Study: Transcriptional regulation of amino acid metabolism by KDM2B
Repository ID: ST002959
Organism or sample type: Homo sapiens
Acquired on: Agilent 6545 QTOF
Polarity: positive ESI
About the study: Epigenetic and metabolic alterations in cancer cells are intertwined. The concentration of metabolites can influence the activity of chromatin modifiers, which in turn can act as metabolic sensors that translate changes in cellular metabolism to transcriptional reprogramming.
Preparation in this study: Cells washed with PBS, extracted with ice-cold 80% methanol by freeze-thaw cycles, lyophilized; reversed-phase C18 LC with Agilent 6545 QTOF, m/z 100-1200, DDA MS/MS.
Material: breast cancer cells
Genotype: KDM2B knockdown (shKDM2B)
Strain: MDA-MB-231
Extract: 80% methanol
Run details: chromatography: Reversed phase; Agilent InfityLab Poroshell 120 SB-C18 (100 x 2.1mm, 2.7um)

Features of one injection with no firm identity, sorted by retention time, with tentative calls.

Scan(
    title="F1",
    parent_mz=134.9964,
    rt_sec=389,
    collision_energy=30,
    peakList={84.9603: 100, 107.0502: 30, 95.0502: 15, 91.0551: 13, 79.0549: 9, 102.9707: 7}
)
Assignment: Unassigned.

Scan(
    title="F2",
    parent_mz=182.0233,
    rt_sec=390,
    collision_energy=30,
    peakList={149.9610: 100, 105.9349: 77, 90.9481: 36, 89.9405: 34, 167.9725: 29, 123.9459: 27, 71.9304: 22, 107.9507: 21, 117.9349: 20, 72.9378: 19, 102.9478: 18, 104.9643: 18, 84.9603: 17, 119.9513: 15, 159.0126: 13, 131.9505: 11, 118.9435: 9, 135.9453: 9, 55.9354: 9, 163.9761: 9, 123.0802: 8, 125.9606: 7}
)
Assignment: Reads as inorganic or metal-containing ion. (p = 0.80)

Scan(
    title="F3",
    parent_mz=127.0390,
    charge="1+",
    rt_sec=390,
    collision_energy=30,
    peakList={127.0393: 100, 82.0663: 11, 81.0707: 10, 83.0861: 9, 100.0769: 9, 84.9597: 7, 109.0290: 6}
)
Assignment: Best ion formula, uncertain: C6H7O3+. This scan alone may not settle the call.

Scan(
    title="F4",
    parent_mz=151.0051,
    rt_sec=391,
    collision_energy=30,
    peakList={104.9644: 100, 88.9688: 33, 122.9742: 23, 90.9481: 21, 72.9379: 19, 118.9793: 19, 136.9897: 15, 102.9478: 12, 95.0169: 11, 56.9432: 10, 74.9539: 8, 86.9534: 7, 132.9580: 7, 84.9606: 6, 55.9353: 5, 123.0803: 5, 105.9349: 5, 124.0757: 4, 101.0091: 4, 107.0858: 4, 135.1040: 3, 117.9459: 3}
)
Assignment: Reads as inorganic or metal-containing ion. (p = 0.80)

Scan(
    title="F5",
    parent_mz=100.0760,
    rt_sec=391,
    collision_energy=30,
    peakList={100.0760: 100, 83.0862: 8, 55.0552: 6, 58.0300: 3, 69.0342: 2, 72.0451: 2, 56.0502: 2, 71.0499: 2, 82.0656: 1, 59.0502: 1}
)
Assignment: Best ion formula, uncertain: C5H10NO+. (p = 0.85).
Assigned peaks: 55.0552: C4H7+ (CH3NO lost); 56.0502: C3H6N+ (C2H4O lost); 59.0502: C3H7O+ (C2H3N lost); 69.0342: C4H5O+ (CH5N lost); 71.0499: C4H7O+ (CH3N lost); 72.0451: C3H6NO+ (C2H4 lost); 82.0656: C5H8N+ (H2O lost); 100.0760: C5H10NO+ precursor

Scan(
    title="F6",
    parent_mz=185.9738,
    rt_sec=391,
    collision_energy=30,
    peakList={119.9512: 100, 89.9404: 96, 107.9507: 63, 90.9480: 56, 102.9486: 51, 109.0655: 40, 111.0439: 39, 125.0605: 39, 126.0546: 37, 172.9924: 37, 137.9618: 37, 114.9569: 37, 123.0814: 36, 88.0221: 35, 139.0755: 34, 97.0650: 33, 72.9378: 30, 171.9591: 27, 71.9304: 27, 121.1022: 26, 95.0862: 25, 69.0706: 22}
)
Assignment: No annotation.

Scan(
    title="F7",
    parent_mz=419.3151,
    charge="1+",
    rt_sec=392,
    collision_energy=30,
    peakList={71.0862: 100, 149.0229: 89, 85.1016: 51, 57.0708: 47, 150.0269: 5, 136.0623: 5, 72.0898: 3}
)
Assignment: Small ions: 85.1016 C6H13+, 71.0862 C5H11+.

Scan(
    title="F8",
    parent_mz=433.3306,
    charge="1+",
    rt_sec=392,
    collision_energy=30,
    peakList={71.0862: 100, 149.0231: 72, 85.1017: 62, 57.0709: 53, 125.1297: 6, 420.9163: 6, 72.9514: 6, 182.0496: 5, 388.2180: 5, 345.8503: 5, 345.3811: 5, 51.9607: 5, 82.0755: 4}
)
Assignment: C27H45O4+; most likely C27H44O4 as [M+H]+. No structure assigned. Class: Benzene and substituted derivatives. (p = 0.91).
Assigned peaks: 57.0709: C4H9+; 71.0862: C5H11+; 85.1017: C6H13+; 149.0231: C8H5O3+
Candidates for C27H44O4 [M+H]+, with the chance of each: CC(C)CCCCCCCOC(=O)c1ccccc1C(=O)OCCCCCCC(C)C, p=0.14; 2-O-decyl 1-O-nonyl benzene-1,2-dicarboxylate, CCCCCCCCCCOC(=O)c1ccccc1C(=O)OCCCCCCCCC, p=0.09; none of these, p=0.77

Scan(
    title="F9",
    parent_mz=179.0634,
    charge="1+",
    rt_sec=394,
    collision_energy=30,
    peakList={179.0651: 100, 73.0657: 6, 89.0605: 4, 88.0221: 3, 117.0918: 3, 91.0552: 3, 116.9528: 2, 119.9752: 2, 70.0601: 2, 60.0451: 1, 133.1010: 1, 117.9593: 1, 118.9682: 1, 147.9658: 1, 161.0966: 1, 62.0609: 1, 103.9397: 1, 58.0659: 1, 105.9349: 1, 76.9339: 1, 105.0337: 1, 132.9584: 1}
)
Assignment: Reads as inorganic or metal-containing ion. This scan alone may not settle the call. (p = 0.78)

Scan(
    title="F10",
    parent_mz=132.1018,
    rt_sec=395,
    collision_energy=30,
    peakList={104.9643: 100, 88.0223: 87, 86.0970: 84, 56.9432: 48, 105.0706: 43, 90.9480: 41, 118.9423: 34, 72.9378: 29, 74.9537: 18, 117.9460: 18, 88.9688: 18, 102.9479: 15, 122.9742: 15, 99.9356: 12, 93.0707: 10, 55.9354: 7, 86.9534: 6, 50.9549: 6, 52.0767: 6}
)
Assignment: Ion formula C6H14NO2+; adduct and structure open. Some main peaks are unassigned, so the spectrum may be mixed.

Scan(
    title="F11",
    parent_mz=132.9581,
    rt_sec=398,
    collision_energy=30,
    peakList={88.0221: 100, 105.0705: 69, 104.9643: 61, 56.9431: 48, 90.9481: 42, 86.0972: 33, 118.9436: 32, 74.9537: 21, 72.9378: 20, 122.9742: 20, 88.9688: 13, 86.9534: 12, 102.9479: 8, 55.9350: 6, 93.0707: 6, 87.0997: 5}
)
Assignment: Reads as inorganic or metal-containing ion. (p = 0.80) The spectrum may be mixed.

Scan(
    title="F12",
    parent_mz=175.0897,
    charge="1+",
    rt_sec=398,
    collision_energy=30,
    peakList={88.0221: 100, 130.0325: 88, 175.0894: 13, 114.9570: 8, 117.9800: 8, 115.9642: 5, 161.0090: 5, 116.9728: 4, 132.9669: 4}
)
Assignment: C7H15N2OS+; most likely C7H14N2OS as [M+H]+. No structure assigned. (p = 0.89).
Assigned peaks: 88.0221: C3H6NS+ (C4H9NO lost); 130.0325: C5H8NOS+ (C2H7N lost); 175.0894: C7H15N2OS+ precursor
Candidates for C7H14N2OS [M+H]+, with the chance of each: N,N-dimethylmorpholine-4-carbothioamide, CN(C)C(=S)N1CCOCC1, p=0.37; none of these, p=0.63

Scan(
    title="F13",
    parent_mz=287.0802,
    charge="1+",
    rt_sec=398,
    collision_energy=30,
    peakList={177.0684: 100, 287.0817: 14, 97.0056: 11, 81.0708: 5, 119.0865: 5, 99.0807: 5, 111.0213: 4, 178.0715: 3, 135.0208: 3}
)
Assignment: Likely CCC1(COP(C)(=O)OC)COP(C)(=O)OC1 (C9H20O6P2, [M+H]+). Class: Organooxygen compounds. (p = 0.78).
Assigned peaks: 81.0708: C6H9+; 97.0056: CH6O3P+ (C8H15O3P lost); 99.0807: C6H11O+ (C3H10O5P2 lost); 111.0213: C2H8O3P+ (C7H13O3P lost); 119.0865: C9H11+ (H10O6P2 lost); 177.0684: C7H14O3P+ (C2H7O3P lost); 287.0817: C9H21O6P2+ precursor
Candidates for C9H20O6P2 [M+H]+, with the chance of each: CCC1(COP(C)(=O)OC)COP(C)(=O)OC1, p=0.78; none of these, p=0.22

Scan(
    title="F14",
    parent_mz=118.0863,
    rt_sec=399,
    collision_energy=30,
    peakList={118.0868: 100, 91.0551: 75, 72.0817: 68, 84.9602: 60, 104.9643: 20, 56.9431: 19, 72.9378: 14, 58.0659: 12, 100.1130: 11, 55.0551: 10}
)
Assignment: Ion formula C5H12NO2+; adduct and structure open. Some main peaks are unassigned, so the spectrum may be mixed.

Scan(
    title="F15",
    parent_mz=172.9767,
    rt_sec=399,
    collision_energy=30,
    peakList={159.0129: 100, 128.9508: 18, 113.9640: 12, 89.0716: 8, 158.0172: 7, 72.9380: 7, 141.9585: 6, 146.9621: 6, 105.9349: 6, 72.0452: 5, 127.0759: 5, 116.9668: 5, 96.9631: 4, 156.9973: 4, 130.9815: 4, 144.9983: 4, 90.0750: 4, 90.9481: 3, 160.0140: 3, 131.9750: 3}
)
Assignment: Reads as inorganic or metal-containing ion. (p = 0.80)

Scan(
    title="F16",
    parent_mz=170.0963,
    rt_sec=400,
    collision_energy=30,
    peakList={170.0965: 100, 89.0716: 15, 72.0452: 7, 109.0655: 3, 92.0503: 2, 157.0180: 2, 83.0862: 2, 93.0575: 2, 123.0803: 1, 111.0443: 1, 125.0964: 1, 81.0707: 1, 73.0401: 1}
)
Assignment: Ion formula C12H12N+; adduct and structure open.

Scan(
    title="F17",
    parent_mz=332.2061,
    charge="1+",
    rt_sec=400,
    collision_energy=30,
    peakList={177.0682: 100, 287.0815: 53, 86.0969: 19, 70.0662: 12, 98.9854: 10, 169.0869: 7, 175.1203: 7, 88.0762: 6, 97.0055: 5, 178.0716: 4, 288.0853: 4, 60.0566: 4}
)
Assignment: Small ions: 169.0869 C9H13O3+, 88.0762 C4H10NO+, 86.0969 C5H12N+. Commonly read as 86.0969 (leucine or isoleucine immonium), though other structures fit.

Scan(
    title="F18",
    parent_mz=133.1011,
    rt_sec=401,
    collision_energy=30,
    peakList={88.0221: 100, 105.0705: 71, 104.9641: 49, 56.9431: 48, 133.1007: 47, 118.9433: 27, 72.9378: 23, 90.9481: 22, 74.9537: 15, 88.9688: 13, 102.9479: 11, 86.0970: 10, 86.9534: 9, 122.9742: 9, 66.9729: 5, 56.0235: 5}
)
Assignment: Precursor loses C2H4 to 105.0705. Small ions: 105.0705 C8H9+.

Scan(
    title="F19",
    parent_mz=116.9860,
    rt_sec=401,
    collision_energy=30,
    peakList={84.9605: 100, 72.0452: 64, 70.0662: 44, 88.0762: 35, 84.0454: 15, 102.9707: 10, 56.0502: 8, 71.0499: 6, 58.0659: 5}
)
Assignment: Precursor loses CH4O to 84.9605.

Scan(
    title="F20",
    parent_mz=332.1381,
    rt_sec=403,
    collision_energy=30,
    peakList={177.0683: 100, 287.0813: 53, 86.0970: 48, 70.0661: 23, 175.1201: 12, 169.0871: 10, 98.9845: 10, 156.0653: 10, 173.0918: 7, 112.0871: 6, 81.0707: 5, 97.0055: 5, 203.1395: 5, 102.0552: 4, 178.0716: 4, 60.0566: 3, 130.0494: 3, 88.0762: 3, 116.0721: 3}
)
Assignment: Precursor loses C2H7N to 287.0813. Small ions: 169.0871 C9H13O3+, 112.0871 C5H10N3+, 86.0970 C5H12N+, 81.0707 C6H9+. Commonly read as 86.0970 (leucine or isoleucine immonium), though other structures fit. Ranked ion formulas (unconfirmed): C12H22N5O4S+ (score 0.22, explains 76%).

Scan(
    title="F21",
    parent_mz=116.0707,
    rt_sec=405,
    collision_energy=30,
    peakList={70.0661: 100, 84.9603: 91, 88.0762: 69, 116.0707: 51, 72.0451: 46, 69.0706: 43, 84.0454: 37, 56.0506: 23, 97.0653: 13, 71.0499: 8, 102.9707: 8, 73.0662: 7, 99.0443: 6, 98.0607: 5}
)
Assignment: C5H10NO2+; most likely C5H9NO2 as [M+H]+. No structure assigned. (p = 0.76).
Assigned peaks: 56.0506: C3H6N+ (C2H4O2 lost); 70.0661: C4H8N+ (CH2O2 lost); 71.0499: C4H7O+ (CH3NO lost); 72.0451: C3H6NO+ (C2H4O lost); 84.0454: C4H6NO+ (CH4O lost); 88.0762: C4H10NO+ (CO lost); 98.0607: C5H8NO+ (H2O lost); 99.0443: C5H7O2+ (NH3 lost); 116.0707: C5H10NO2+ precursor

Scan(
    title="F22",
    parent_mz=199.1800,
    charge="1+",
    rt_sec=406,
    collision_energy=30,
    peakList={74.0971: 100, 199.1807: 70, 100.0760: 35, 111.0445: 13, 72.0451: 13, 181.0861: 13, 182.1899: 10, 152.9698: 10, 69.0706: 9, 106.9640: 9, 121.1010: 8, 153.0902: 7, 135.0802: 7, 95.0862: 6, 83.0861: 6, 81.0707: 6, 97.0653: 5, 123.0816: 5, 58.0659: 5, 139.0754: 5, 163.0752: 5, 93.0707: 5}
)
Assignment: C11H23N2O+; most likely C11H22N2O as [M+H]+. No structure assigned. Class: Organic carbonic acids and derivatives. (p = 0.89).
Assigned peaks: 58.0659: C3H8N+ (C8H15NO lost); 69.0706: C5H9+ (C6H14N2O lost); 72.0451: C3H6NO+ (C8H17N lost); 74.0971: C4H12N+ (C7H11NO lost); 81.0707: C6H9+ (C5H14N2O lost); 83.0861: C6H11+ (C5H12N2O lost); 93.0707: C7H9+ (C4H14N2O lost); 95.0862: C7H11+ (C4H12N2O lost); 97.0653: C6H9O+ (C5H14N2 lost); 100.0760: C5H10NO+ (C6H13N lost); 121.1010: C9H13+ (C2H10N2O lost); 199.1807: C11H23N2O+ precursor
Candidates for C11H22N2O [M+H]+, with the chance of each: 3-cyclohexyl-1,1-diethylurea, CCN(CC)C(=O)NC1CCCCC1, p=0.42; 3-(cyclopentylmethyl)-1,1-diethylurea, CCN(CC)C(=O)NCC1CCCC1, p=0.06; none of these, p=0.52
